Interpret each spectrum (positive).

{"spectrumId": 1, "precursorMz": 807.5745, "precursorCharge": "1+", "msms": [[91.8884, 0.13], [92.9183, 0.03], [95.0104, 0.03], [96.0325, 0.03], [97.0097, 0.03], [108.9397, 0.03], [150.0328, 0.03], [182.9730, 0.04], [225.2057, 0.03], [241.2390, 0.03], [289.9541, 0.04], [367.0694, 0.04], [415.2825, 1.00, "C24H40NaO4+"], [416.2859, 0.24], [433.2811, 0.06, "C22H41O8+"], [524.9176, 0.04], [730.2994, 0.04]]}
-> Composition C48H80NaO8+; not identified further. A better scan would help confirm this. tR 4.9 min.

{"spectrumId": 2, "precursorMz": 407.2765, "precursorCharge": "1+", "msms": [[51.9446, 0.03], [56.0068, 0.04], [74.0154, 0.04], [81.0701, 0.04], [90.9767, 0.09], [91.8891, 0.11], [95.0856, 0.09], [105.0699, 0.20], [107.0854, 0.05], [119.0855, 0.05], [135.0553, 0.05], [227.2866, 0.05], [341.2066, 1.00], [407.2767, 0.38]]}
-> By mass alone: 107.0854 C8H11+, 105.0699 C8H9+, 95.0856 C7H11+. tR 5.7 min.

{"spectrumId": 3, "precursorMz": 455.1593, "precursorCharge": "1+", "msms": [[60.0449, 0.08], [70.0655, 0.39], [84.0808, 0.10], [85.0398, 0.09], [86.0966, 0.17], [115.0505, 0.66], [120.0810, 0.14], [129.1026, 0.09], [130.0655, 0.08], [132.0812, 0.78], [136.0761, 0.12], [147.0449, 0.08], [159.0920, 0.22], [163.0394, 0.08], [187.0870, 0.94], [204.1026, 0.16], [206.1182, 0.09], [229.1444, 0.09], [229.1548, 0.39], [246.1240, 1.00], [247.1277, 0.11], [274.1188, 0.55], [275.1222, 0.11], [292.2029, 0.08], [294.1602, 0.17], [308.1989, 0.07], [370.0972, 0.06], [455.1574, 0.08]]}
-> Tentative formulas, best first: C19H27N4O7S+ 0.20. By mass alone: 159.0920 C10H11N2+, 136.0761 C8H10NO+, 132.0812 C9H10N+, 130.0655 C9H8N+, 129.1026 C6H13N2O+, 120.0810 C8H10N+, 115.0505 C4H7N2O2+, 86.0966 C5H12N+, 85.0398 C3H5N2O+, 84.0808 C5H10N+, 70.0655 C4H8N+, 60.0449 C2H6NO+. tR 2.7 min.

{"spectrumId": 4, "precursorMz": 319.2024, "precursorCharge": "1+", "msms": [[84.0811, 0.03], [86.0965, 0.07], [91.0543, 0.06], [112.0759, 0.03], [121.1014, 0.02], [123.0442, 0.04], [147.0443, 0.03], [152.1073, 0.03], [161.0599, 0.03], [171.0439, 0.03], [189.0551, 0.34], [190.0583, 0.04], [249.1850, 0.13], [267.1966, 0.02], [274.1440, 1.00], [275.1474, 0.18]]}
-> Tentative formulas, best first: C18H27N2O3+ 0.25. Neutral losses: C2H7N to 274.1440. By mass alone: 91.0543 C7H7+, 86.0965 C5H12N+. tR 3.9 min.

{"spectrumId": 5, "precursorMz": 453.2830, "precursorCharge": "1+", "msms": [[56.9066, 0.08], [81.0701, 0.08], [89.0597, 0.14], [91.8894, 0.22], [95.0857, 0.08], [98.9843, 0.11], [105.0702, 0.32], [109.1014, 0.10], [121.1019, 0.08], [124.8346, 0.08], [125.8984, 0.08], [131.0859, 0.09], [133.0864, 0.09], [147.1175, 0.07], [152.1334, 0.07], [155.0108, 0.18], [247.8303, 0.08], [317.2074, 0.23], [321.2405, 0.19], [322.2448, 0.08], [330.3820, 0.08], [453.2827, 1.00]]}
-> Neutral losses: C5H8O4 to 321.2405. By mass alone: 147.1175 C11H15+, 133.0864 C6H13O3+, 131.0859 C10H11+, 121.1019 C9H13+, 109.1014 C8H13+, 105.0702 C8H9+, 95.0857 C7H11+, 89.0597 C4H9O2+, 81.0701 C6H9+. tR 5.5 min.

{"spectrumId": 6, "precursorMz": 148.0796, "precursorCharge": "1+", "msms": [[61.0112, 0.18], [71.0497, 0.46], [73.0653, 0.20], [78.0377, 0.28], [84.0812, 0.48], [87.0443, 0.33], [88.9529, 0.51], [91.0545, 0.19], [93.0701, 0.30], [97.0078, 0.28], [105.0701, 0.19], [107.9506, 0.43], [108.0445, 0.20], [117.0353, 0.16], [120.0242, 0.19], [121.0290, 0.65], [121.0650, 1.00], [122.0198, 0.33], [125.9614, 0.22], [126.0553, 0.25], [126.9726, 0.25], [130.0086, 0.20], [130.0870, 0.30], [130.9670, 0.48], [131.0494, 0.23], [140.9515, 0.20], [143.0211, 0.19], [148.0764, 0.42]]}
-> Composition C6H14NOS+; not identified further. A better scan would help confirm this. Some main peaks are unassigned, so the spectrum may be mixed. tR 2.7 min.

{"spectrumId": 7, "precursorMz": 476.3075, "precursorCharge": "1+", "msms": [[53.0695, 0.03], [70.0655, 0.18], [72.0811, 0.08], [84.0810, 0.07], [86.0967, 0.17], [87.0442, 0.11, "C4H7O2+"], [89.0598, 0.82, "C4H9O2+ (*CCOCCO)"], [90.0632, 0.09], [120.0811, 0.06], [129.0666, 0.04], [129.1025, 0.06], [133.0863, 0.54, "C6H13O3+ (*CCOCCOCCO)"], [177.0551, 0.14, "C10H9O3+"], [177.1126, 0.14, "C8H17O4+ (*CCOCCOCCOCCO)"], [204.0170, 0.05], [221.0811, 1.00, "C12H13O4+"], [222.0845, 0.14], [232.9137, 0.04], [245.0765, 0.05], [264.2994, 0.04], [283.2794, 0.04], [459.2806, 0.05, "C20H43O11+ (loss of NH3)"]]}
-> Likely decaethylene glycol, OCCOCCOCCOCCOCCOCCOCCOCCOCCOCCO (C20H42O11, [M+NH4]+). tR 2.6 min.
Structure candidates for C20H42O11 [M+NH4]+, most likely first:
- 86% decaethylene glycol, OCCOCCOCCOCCOCCOCCOCCOCCOCCOCCO
- 14% not listed

{"spectrumId": 8, "precursorMz": 458.2055, "precursorCharge": "1+", "msms": [[62.0123, 0.08], [70.0654, 0.26, "C4H8N+"], [72.0811, 0.20, "C4H10N+"], [84.0809, 0.24, "C5H10N+"], [85.8950, 0.09], [86.0966, 1.00, "C5H12N+"], [90.8944, 0.08], [91.8878, 0.10], [91.8902, 0.13], [110.0716, 0.13, "C5H8N3+"], [120.0811, 0.10, "C8H10N+"], [129.1023, 0.14, "C6H13N2O+"], [134.8669, 0.09], [135.8828, 0.09], [136.0762, 0.33, "C8H10NO+"], [220.9618, 0.10], [229.8590, 0.11], [249.1614, 0.10], [260.0293, 0.15], [304.1337, 0.12, "C20H18NO2+"], [337.2125, 0.12], [355.6939, 0.11], [369.1842, 0.63], [370.1876, 0.15], [458.2047, 0.16, "C25H29N3NaO4+ precursor"]]}
-> C25H29N3NaO4+; most likely C25H29N3O4 as [M+Na]+. No structure assigned. This ion alone may not settle the call. tR 2.8 min.

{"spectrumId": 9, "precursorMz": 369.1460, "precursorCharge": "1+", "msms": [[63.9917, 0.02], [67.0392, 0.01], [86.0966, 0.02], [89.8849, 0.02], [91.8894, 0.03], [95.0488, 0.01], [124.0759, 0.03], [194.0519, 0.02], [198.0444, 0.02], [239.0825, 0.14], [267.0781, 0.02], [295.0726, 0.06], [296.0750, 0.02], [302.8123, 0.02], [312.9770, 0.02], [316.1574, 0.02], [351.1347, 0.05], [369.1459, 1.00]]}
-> Neutral losses: H2O to 351.1347. By mass alone: 124.0759 C7H10NO+, 95.0488 C6H7O+, 86.0966 C5H12N+. tR 3.0 min.

{"spectrumId": 10, "precursorMz": 494.2277, "precursorCharge": "1+", "msms": [[54.0484, 0.04], [63.9100, 0.05], [67.0545, 0.06, "C5H7+"], [81.0702, 0.07, "C6H9+"], [86.9176, 0.05], [91.8885, 0.08], [124.0761, 0.10, "C7H10NO+"], [125.0966, 0.06, "C8H13O+"], [136.0760, 0.09, "C8H10NO+"], [146.0601, 0.07, "C9H8NO+"], [166.0863, 0.07, "C9H12NO2+"], [176.0711, 0.08, "C10H10NO2+"], [180.1022, 1.00, "C10H14NO2+"], [181.1057, 0.09], [182.0815, 0.11, "C9H12NO3+"], [190.0504, 0.12, "C10H8NO3+"], [204.0659, 0.50, "C11H10NO3+"], [205.0689, 0.07], [230.9436, 0.06], [303.1707, 0.27, "C17H23N2O3+"], [357.0512, 0.07], [369.1458, 0.32, "C20H21N2O5+"], [443.3479, 0.07]]}
-> Best ion formula, uncertain: C27H32N3O6+. tR 3.8 min.

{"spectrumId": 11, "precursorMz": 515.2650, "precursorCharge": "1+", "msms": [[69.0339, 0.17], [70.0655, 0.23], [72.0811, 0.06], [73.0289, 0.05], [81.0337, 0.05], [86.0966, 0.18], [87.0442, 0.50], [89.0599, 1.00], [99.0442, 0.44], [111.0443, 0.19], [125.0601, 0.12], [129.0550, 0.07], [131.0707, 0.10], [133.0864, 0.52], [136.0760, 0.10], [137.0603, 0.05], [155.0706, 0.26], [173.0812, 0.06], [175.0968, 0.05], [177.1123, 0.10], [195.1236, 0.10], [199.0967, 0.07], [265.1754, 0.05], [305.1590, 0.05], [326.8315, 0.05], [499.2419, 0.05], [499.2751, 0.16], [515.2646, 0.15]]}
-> By mass alone: 173.0812 C8H13O4+, 155.0706 C8H11O3+, 137.0603 C8H9O2+, 136.0760 C8H10NO+, 133.0864 C6H13O3+, 131.0707 C6H11O3+, 129.0550 C6H9O3+, 125.0601 C7H9O2+, 111.0443 C6H7O2+, 99.0442 C5H7O2+, 89.0599 C4H9O2+, 87.0442 C4H7O2+, 86.0966 C5H12N+, 72.0811 C4H10N+, 70.0655 C4H8N+, 69.0339 C4H5O+. tR 2.6 min.

{"spectrumId": 12, "precursorMz": 380.2185, "precursorCharge": "1+", "msms": [[55.9411, 0.03], [84.0812, 0.03], [91.8901, 0.05], [158.8150, 0.03], [172.0011, 0.03], [183.1177, 0.04], [210.1130, 0.12, "C11H16NO3+"], [220.1441, 0.04], [254.1032, 0.11, "C12H16NO5+"], [257.1286, 0.74], [258.1324, 0.15], [265.1080, 0.03], [275.2883, 0.03], [285.1236, 0.38, "C16H17N2O3+ (loss of C3H13NO2)"], [286.1272, 0.12], [303.1342, 1.00, "C16H19N2O4+ (loss of C3H11NO)"], [304.1372, 0.25], [311.9719, 0.04], [330.3848, 0.05], [378.3759, 0.04]]}
-> Best ion formula, uncertain: C19H30N3O5+. tR 3.3 min.

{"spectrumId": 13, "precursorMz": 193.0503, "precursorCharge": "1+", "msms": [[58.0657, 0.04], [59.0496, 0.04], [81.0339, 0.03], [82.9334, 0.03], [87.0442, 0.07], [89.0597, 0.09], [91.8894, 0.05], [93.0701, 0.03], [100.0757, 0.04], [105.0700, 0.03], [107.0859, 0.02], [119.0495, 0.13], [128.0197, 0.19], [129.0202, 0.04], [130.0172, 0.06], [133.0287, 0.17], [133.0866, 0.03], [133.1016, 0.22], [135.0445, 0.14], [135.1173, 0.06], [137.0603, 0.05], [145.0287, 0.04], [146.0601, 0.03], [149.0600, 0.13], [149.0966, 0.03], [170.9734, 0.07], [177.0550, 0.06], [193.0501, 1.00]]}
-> Neutral losses: CO2 to 149.0600, C2H4O2 to 133.0287, C2H2O3 to 119.0495. By mass alone: 137.0603 C8H9O2+, 105.0700 C8H9+, 87.0442 C4H7O2+, 81.0339 C5H5O+, 58.0657 C3H8N+. tR 2.8 min.

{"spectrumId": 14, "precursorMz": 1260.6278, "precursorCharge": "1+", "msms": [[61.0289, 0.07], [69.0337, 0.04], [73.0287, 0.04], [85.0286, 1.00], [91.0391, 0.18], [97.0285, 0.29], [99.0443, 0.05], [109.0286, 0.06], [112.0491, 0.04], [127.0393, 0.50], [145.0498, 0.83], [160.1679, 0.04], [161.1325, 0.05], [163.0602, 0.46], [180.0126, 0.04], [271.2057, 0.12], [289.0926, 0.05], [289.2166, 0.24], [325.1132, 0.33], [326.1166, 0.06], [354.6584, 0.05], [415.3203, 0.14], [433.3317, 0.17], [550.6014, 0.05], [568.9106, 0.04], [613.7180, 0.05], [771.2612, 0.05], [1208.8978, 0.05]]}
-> By mass alone: 163.0602 C6H11O5+, 145.0498 C6H9O4+, 127.0393 C6H7O3+, 109.0286 C6H5O2+, 97.0285 C5H5O2+, 91.0391 C3H7O3+, 85.0286 C4H5O2+, 61.0289 C2H5O2+. tR 4.4 min.

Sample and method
Organism or sample type: Homo sapiens
Instrument: Q Exactive
Preparation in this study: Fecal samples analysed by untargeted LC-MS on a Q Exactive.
Material: feces
Clinical group: inflammatory bowel disease
Title: IBD Stool Samples Metabolomics
Repository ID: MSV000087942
